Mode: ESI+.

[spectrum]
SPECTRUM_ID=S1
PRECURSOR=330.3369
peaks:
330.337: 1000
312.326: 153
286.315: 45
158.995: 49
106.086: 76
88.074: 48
Composition C20H44NO2+; not identified further. Confidence 1.00. Observed at 392 s.
Candidates, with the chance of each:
- eicosanoate, CCCCCCCCCCCCCCCCCCCC(=O)O as [M+NH4]+ (0.30)
- 2-[hexadecyl(2-hydroxyethyl)amino]ethanol, CCCCCCCCCCCCCCCCN(CCO)CCO as [M+H]+ (0.06)
- not listed (0.64)
Annotated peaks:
- m/z 106.086 C4H12NO2+
- m/z 312.326 C20H42NO+
- m/z 330.337 C20H44NO2+ (precursor)

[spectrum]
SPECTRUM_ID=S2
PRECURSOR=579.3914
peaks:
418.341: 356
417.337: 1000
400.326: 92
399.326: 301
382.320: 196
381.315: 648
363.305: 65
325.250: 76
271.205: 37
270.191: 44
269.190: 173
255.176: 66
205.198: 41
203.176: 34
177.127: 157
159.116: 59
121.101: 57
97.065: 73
Low-mass fragments fit 121.101 C9H13+, 97.065 C6H9O+. Observed at 347 s.

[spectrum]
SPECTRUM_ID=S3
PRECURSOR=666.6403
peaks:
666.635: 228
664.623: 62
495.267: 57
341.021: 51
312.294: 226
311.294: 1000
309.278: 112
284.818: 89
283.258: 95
Reads as siloxane background ion. A better scan would help confirm this. Confidence 0.93. Observed at 570 s.

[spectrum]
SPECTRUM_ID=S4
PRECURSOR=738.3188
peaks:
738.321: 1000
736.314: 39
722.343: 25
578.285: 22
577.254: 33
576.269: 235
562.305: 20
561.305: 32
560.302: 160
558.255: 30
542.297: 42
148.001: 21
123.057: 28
Candidate ion formulas, none certain: C32H52NO18+ (80% of fragment height). Assuming C32H52NO18+: main product ions: 578.285 C26H44NO13+, 576.269 C26H42NO13+, 558.255 C26H40NO12+, 542.297 C27H44NO10+. Mass differences fit C6H10O5 to 576.269, C6H12O6 to 558.255. Observed at 297 s.

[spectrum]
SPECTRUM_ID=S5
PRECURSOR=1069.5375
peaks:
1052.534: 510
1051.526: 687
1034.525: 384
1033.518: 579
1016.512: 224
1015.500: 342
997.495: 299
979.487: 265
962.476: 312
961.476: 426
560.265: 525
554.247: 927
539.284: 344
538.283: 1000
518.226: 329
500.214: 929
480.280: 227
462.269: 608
Mass differences fit H2O to 1051.526, 2 H2O to 1033.518. Observed at 278 s.

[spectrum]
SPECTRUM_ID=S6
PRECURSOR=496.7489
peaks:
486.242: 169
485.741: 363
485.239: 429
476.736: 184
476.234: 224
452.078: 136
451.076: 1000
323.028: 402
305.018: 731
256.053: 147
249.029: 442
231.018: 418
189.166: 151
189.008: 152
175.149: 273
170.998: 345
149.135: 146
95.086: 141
Low-mass fragments fit 95.086 C7H11+. Observed at 330 s.

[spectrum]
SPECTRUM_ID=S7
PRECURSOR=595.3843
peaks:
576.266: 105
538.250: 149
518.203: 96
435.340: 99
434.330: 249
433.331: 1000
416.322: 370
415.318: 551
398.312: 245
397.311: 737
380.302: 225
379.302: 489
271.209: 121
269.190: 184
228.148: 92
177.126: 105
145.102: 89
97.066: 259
Mass differences fit C6H10O5 to 433.331. Low-mass fragments fit 145.102 C11H13+. Observed at 309 s.

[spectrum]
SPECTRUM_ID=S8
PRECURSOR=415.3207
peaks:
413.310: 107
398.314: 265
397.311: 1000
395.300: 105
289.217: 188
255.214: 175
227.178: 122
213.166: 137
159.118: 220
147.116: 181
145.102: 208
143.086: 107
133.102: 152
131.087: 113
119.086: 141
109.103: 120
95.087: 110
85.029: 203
Likely trihydroxycholestanoic acid, CC(CCCC(C)C1CCC2C3C(O)CC4CC(O)CCC4(C)C3CC(O)C12C)C(=O)O or a close isomer (C27H46O5, [M+H-2H2O]+). Class: Steroids and steroid derivatives. Confidence 0.81. Observed at 372 s.
Candidates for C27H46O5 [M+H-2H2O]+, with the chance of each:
- trihydroxycholestanoic acid, CC(CCCC(C)C1CCC2C3C(O)CC4CC(O)CCC4(C)C3CC(O)C12C)C(=O)O (0.20)
- CC(CCCC(C)C1CC(O)C2C3C(O)CC4CC(O)CCC4(C)C3CCC12C)C(=O)O (0.06)
- CCC1C(O)C2C(CC(O)C3(C)C(C(C)CC(C)C(=O)O)CCC23)C2(C)CCC(O)CC12 (0.04)
- not listed (0.70)
Annotated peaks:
- m/z 85.029 C4H5O2+
- m/z 109.103 C8H13+
- m/z 119.086 C9H11+
- m/z 133.102 C10H13+
- m/z 143.086 C11H11+
- m/z 145.102 C11H13+
- m/z 159.118 C12H15+
- m/z 213.166 C16H21+
- m/z 289.217 C19H29O2+
- m/z 397.311 C27H41O2+

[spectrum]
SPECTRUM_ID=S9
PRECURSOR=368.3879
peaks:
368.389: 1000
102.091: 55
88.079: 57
Best ion formula, uncertain: C24H50NO+. A better scan would help confirm this. Observed at 630 s.

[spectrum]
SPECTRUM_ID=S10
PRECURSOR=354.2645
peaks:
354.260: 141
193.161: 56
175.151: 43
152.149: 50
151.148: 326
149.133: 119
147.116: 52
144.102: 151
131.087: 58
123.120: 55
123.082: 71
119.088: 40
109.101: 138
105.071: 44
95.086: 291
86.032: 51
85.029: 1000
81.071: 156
C20H36NO4+; most likely C20H35NO4 as [M+H]+. No structure assigned. Class: Fatty Acyls. Confidence 0.80. Observed at 310 s.
Annotated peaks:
- m/z 81.071 C6H9+
- m/z 85.029 C4H5O2+
- m/z 95.086 C7H11+
- m/z 105.071 C8H9+
- m/z 109.101 C8H13+
- m/z 123.082 C8H11O+
- m/z 131.087 C10H11+
- m/z 144.102 C7H14NO2+
- m/z 147.116 C11H15+
- m/z 149.133 C11H17+

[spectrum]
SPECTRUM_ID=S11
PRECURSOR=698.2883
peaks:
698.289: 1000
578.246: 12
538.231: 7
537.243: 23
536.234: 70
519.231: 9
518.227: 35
Candidate ion formulas, none certain: C29H48NO18+ (100% of fragment height). Assuming C29H48NO18+: main product ions: 578.246 C25H40NO14+, 538.231 C26H36NO11+, 536.234 C23H38NO13+, 518.227 C23H36NO12+. Mass differences fit C6H10O5 to 536.234, C6H12O6 to 518.227. Observed at 281 s.

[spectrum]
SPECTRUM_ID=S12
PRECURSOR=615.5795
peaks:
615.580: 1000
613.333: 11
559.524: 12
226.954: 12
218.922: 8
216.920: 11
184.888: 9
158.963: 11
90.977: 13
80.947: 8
Composition C38H76N2NaO2+; not identified further. This ion alone may not settle the call. Observed at 725 s.

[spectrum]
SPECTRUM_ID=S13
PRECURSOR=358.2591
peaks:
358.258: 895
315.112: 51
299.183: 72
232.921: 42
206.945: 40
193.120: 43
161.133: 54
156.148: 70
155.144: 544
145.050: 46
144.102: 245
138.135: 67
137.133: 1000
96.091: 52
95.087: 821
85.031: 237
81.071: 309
Candidate ion formulas, none certain: C19H36NO5+ (55% of fragment height). Top candidate: [M+H]+ of C19H35NO5. Assuming C19H36NO5+: fragment formulas: 161.133 C12H17+, 155.144 C10H19O+, 145.050 C6H9O4+, 144.102 C7H14NO2+, 137.133 C10H17+, 95.087 C7H11+. Observed at 282 s.

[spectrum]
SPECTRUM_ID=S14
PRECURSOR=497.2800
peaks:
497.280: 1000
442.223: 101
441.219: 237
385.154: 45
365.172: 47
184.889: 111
C28H43NaO4P+; most likely C28H43O4P as [M+Na]+. No structure assigned. Class: Organic phosphoric acids and derivatives. This ion alone may not settle the call. Confidence 0.84. Observed at 507 s.
Annotated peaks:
- m/z 385.154 C20H27NaO4P+
- m/z 441.219 C24H35NaO4P+
- m/z 497.280 C28H43NaO4P+ (precursor)

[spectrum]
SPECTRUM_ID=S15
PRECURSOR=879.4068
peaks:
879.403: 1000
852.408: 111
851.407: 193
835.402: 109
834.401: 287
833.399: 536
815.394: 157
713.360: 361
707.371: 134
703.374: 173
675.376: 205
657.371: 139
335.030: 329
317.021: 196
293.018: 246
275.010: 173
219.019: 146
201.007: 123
Mass differences fit CH2O2 + H2O to 815.394, C6H8O6 to 703.374. Observed at 306 s.

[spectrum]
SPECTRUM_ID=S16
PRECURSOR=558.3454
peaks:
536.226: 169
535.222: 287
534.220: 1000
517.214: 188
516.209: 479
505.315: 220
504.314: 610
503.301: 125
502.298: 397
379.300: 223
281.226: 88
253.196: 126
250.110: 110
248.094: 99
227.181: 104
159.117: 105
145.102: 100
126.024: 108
Composition C29H52NO7S+; not identified further. A better scan would help confirm this. Much of the strong signal is not assigned to this ion. Observed at 314 s.

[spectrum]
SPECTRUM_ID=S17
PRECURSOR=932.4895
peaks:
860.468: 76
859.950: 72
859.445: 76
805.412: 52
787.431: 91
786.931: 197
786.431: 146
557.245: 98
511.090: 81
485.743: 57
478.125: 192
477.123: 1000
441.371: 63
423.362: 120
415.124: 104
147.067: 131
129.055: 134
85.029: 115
Mass differences fit C6H10O4 to 786.431. Low-mass fragments fit 85.029 C4H5O2+. Observed at 331 s.

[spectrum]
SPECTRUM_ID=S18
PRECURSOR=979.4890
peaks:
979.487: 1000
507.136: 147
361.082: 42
Best ion formula, uncertain: C48H76NaO19+. A better scan would help confirm this. Confidence 0.79. Observed at 291 s.

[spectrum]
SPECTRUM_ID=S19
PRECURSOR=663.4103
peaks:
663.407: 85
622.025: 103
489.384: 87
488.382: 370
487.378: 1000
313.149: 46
C35H60NaO10+; most likely C35H60O10 as [M+Na]+. No structure assigned. Class: Steroids and steroid derivatives. Confidence 0.83. Observed at 372 s.
Annotated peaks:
- m/z 313.149 C12H25O9+
- m/z 487.378 C29H52NaO4+
- m/z 663.407 C35H60NaO10+ (precursor)

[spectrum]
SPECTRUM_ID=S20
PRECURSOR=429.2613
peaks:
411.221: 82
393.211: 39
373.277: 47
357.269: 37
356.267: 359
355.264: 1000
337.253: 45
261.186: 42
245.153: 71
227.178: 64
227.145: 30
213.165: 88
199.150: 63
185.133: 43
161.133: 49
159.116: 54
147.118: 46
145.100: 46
Best ion formula, uncertain: C24H38NaO5+. A better scan would help confirm this. Confidence 0.74. Observed at 319 s.
Annotated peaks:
- m/z 147.118 C11H15+
- m/z 161.133 C12H17+
- m/z 185.133 C14H17+
- m/z 199.150 C15H19+
- m/z 213.165 C16H21+
- m/z 245.153 C14H22NaO2+
- m/z 261.186 C17H25O2+
- m/z 337.253 C24H33O+

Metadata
Sample origin: Acinonyx jubatus
Instrument: maXis
Method: C18 UHPLC, maXis Q-TOF, positive mode
Material: feces
Extract: 50% methanol
Treatment: beef-only diet
Project: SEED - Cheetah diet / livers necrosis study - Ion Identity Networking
